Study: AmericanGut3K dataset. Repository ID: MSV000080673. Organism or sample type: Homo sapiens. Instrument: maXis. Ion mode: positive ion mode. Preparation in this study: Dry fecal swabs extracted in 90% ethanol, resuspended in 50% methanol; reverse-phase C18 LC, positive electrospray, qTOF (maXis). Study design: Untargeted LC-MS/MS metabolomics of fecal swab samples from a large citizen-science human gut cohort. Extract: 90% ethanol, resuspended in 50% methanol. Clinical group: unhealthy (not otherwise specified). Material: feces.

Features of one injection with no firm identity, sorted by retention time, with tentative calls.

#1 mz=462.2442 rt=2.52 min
{"peakList": [[462.245,0.24,"C20H36N3O9+ (precursor)"],[444.232,0.17,"C20H34N3O8+ loss of H2O"],[426.224,0.17],[408.214,0.26],[379.205,0.21],[378.201,1.00,"C19H28N3O5+ loss of CH8O4"],[311.159,0.16,"C15H23N2O5+ loss of C5H13NO4"],[301.174,0.18,"C14H25N2O5+ loss of C6H11NO4"],[283.165,0.59,"C14H23N2O4+ loss of C6H13NO5"],[263.139,0.26],[235.143,0.54,"C13H19N2O2+"],[212.128,0.17],[188.091,0.67,"C8H14NO4+"],[170.081,0.16,"C8H12NO3+"]]}
-> Likely formula C20H35N3O9 ([M+H]+, ion C20H36N3O9+). Confidence 0.85.
Candidates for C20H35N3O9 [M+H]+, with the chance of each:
- CC(C)CC(NC(=O)C(C)NCC(=O)C(O)C(O)C(O)CO)C(=O)N1CCCC1C(=O)O (in silico), p=0.11
- CCC(C)C(NC(=O)C(C)NCC(=O)C(O)C(O)C(O)CO)C(=O)N1CCCC1C(=O)O (in silico), p=0.04
- something else, p=0.85

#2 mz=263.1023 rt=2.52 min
{"peakList": [[263.101,0.33,"C13H15N2O4+ (precursor)"],[246.095,0.26],[245.091,1.00,"C13H13N2O3+ loss of H2O"],[203.081,0.43],[188.069,0.06,"C11H10NO2+ loss of C2H5NO2"],[176.089,0.13],[175.086,0.71,"C10H11N2O+ loss of C3H4O3"],[158.058,0.06,"C10H8NO+ loss of C3H7NO3"],[147.089,0.10],[130.064,0.11,"C9H8N+ loss of C4H7NO4"],[121.063,0.06,"C8H9O+ loss of C5H6N2O3"],[120.081,0.22,"C8H10N+ loss of C5H5NO4"],[116.070,0.09,"C5H10NO2+ loss of C8H5NO2"],[91.054,0.22,"C7H7+ loss of C6H8N2O4"]]}
-> [M+H]+ of C13H14N2O4; a weak lead is O=C(O)CC1NC(=O)C(Cc2ccccc2)NC1=O or something close to it. Likely class: Carboxylic acids and derivatives. Confidence 0.62.
Candidates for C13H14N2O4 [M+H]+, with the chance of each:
- O=C(O)CC1NC(=O)C(Cc2ccccc2)NC1=O, p=0.62
- something else, p=0.38

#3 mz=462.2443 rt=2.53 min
{"peakList": [[462.244,0.30,"C20H36N3O9+ (precursor)"],[444.233,0.24,"C20H34N3O8+ loss of H2O"],[426.223,0.13],[408.212,0.24,"C20H30N3O6+ loss of 3 H2O"],[379.206,0.20],[378.202,1.00],[329.173,0.13,"C18H23N3O3+•"],[311.159,0.14,"C15H23N2O5+ loss of C5H13NO4"],[283.165,0.30,"C17H21N3O+•"],[263.139,0.27],[235.144,0.26,"C13H19N2O2+"],[212.127,0.13,"C11H18NO3+"],[188.092,0.34,"C8H14NO4+"],[116.069,0.16,"C5H10NO2+"]]}
-> Likely formula C20H35N3O9 ([M+H]+, ion C20H36N3O9+). Confidence 0.85.
Candidates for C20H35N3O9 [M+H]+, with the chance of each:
- CC(C)CC(NC(=O)C(C)NCC(=O)C(O)C(O)C(O)CO)C(=O)N1CCCC1C(=O)O (in silico), p=0.11
- CCC(C)C(NC(=O)C(C)NCC(=O)C(O)C(O)C(O)CO)C(=O)N1CCCC1C(=O)O (in silico), p=0.04
- something else, p=0.85

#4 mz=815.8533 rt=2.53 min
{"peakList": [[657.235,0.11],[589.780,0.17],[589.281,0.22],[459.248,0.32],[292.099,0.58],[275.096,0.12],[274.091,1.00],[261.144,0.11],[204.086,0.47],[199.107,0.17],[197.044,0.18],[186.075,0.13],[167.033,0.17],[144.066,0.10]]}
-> Unknown.

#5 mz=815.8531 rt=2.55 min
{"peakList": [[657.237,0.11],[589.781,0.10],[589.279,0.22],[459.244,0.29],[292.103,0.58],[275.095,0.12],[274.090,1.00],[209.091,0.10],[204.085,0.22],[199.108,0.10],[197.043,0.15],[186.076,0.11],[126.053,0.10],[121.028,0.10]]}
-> No annotation.

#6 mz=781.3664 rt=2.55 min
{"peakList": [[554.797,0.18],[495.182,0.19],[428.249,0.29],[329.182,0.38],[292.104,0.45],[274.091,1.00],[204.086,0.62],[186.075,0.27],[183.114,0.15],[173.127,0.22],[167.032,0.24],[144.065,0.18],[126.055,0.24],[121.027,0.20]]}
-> Low-mass fragments fit 144.065 C6H10NO3+, 126.055 C6H8NO2+.

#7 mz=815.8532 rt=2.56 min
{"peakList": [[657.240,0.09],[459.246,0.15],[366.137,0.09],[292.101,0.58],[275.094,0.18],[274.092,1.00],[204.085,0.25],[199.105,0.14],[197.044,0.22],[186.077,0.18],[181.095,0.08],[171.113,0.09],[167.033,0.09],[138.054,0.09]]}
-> Low-mass fragments fit 138.054 C7H8NO2+.

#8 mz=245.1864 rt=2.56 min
{"peakList": [[245.186,0.34,"C12H25N2O3+ (precursor)"],[227.120,0.06],[226.125,0.07],[222.025,0.05],[198.134,0.05],[179.128,0.04],[175.085,0.04],[147.111,0.05],[138.066,0.05],[134.045,0.04],[132.099,0.16],[87.099,0.08],[86.096,1.00,"C5H12N+ loss of C7H13NO3"]]}
-> Likely formula C12H24N2O3 ([M+H]+, ion C12H25N2O3+). Likely class: Carboxylic acids and derivatives. Confidence 0.89.
Candidates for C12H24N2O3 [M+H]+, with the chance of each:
- Leucylleucine, CC(C)CC(N)C(=O)NC(CC(C)C)C(=O)O, p=0.23
- H-Leu-Ile-OH, CCC(C)C(NC(=O)C(N)CC(C)C)C(=O)O, p=0.05
- H-Ile-Leu-OH, CCC(C)C(N)C(=O)NC(CC(C)C)C(=O)O, p=0.04
- something else, p=0.68
